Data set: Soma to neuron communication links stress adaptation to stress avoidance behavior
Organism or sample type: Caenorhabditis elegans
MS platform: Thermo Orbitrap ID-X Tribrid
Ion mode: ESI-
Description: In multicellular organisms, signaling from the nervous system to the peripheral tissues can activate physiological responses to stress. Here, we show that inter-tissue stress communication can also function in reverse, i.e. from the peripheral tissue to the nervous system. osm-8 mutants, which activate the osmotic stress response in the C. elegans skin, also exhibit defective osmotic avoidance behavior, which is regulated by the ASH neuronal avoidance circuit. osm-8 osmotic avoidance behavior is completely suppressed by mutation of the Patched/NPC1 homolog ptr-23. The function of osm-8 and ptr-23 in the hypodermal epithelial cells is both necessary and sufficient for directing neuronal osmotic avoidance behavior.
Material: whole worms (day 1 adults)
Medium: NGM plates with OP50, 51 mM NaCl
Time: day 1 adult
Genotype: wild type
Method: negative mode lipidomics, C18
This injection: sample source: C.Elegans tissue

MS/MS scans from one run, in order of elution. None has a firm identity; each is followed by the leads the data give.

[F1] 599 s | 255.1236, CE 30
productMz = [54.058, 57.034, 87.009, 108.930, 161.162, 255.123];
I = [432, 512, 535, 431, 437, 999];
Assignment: Ion formula probably C13H19O5-. The spectrum may be mixed.

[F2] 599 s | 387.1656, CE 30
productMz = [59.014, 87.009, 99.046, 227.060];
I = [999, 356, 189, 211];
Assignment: Ion formula probably C18H27O9-. Confidence 0.85. The spectrum may be mixed.
Annotated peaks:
59.014: C2H3O2-
87.009: C3H3O3-
99.046: C5H7O2-

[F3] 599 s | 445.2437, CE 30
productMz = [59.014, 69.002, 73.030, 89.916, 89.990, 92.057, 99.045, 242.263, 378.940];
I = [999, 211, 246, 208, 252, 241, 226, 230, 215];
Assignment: Ion formula probably C22H37O9-. This scan alone may not settle the call. Confidence 0.89. The spectrum may be mixed.
Annotated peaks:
59.014: C2H3O2-
73.030: C3H5O2-
99.045: C5H7O2-

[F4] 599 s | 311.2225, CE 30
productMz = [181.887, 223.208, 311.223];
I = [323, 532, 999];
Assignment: Ion formula C18H31O4-; adduct and structure open. This scan alone may not settle the call. The spectrum may be mixed.

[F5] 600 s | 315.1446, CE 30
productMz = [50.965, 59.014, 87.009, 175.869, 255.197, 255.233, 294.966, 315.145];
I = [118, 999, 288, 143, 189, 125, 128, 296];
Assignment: Ion formula C15H23O7-; adduct and structure open. This scan alone may not settle the call. Confidence 0.93. The spectrum may be mixed.
Annotated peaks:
59.014: C2H3O2-
87.009: C3H3O3-
315.145: precursor

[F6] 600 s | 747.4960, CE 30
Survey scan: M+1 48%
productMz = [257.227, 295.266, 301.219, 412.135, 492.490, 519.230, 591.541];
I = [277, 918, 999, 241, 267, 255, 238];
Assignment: Ion formula probably C43H72O8P-. This scan alone may not settle the call.

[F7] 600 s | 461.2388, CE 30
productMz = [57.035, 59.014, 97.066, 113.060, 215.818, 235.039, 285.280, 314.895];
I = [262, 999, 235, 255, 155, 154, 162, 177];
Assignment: Ion formula probably C22H37O10-. Confidence 0.57. The spectrum may be mixed.
Annotated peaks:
57.035: C3H5O-
59.014: C2H3O2-
97.066: C6H9O-
113.060: C6H9O2-

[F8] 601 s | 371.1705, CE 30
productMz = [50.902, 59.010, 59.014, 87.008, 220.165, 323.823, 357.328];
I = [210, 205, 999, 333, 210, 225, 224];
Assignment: Ion formula C18H27O8-; adduct and structure open. This scan alone may not settle the call. Confidence 0.97. The spectrum may be mixed.
Annotated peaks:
59.014: C2H3O2-
87.008: C3H3O3-

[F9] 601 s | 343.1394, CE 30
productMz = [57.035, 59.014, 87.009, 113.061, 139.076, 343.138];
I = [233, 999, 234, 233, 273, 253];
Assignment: No confident match or formula. The spectrum may be mixed.

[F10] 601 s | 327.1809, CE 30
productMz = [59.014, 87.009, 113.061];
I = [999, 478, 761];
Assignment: Ion formula probably C17H27O6-. Confidence 0.62. The spectrum may be mixed.
Annotated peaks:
59.014: C2H3O2-
87.009: C3H3O3-
113.061: C6H9O2-

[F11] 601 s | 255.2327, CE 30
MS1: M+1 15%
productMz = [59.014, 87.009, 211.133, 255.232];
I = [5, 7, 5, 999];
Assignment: Ion formula probably C16H31O2-. May be an in-source fragment.

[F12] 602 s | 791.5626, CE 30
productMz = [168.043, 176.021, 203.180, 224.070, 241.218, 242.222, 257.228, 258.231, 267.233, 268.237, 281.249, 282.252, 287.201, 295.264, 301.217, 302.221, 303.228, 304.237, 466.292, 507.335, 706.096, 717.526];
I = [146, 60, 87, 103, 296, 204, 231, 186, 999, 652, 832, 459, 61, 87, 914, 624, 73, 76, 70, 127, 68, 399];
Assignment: Ion formula C42H81NO10P-; adduct and structure open. Class: Glycerophospholipids. The selected precursor is its M+1 isotope peak. Confidence 0.96. The spectrum may be mixed.

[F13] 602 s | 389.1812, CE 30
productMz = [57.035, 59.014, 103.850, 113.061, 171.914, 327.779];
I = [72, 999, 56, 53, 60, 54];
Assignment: Ion formula probably C18H29O9-. Confidence 0.90. The spectrum may be mixed.
Annotated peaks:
57.035: C3H5O-
59.014: C2H3O2-
113.061: C6H9O2-

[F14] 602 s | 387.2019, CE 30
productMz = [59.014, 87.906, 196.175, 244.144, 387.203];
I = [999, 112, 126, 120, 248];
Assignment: Ion formula probably C19H31O8-. Confidence 0.89. The spectrum may be mixed.
Annotated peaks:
59.014: C2H3O2-
387.203: precursor

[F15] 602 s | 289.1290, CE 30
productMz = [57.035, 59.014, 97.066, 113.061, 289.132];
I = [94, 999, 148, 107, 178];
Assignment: Ion formula probably C13H21O7-. Confidence 0.77. The spectrum may be mixed.
Annotated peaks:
57.035: C3H5O-
59.014: C2H3O2-
97.066: C6H9O- (loss of C7H12O6)
113.061: C6H9O2- (loss of C7H12O5)
289.132: precursor

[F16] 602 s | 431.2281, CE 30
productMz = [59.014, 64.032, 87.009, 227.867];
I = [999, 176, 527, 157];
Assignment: Ion formula probably C21H35O9-. Confidence 0.64. The spectrum may be mixed.
Annotated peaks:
59.014: C2H3O2-
64.032: C5H4-•
87.009: C3H3O3-

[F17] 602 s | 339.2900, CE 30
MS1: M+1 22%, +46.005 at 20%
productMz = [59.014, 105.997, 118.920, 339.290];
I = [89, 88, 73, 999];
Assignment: Ion formula probably C21H39O3-.

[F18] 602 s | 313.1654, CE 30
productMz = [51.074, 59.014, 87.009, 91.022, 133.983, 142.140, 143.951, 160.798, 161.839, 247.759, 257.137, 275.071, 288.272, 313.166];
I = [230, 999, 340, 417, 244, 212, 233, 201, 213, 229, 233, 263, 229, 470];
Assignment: Ion formula probably C16H25O6-. This scan alone may not settle the call. The spectrum may be mixed.

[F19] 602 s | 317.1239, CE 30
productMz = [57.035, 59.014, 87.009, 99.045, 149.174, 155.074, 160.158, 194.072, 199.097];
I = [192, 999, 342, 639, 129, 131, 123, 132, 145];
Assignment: Ion formula C14H21O8-; adduct and structure open. This scan alone may not settle the call. Confidence 0.96. The spectrum may be mixed.
Annotated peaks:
57.035: C3H5O-
59.014: C2H3O2-
87.009: C3H3O3-
99.045: C5H7O2-
199.097: C10H15O4- (loss of C4H6O4)

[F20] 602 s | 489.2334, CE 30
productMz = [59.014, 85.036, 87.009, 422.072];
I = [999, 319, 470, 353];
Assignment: Ion formula probably C23H37O11-. This scan alone may not settle the call. Confidence 0.75. The spectrum may be mixed.
Annotated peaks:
59.014: C2H3O2-
87.009: C3H3O3-

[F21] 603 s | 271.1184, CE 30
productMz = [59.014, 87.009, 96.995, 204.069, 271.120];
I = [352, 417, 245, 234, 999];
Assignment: Ion formula probably C13H19O6-. Confidence 0.66. The spectrum may be mixed.
Annotated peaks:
59.014: C2H3O2-
87.009: C3H3O3- (loss of C10H16O3)
271.120: precursor

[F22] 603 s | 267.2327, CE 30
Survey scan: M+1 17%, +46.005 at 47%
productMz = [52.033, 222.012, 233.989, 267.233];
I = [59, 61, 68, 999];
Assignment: Ion formula C17H31O2-; adduct and structure open. This scan alone may not settle the call.
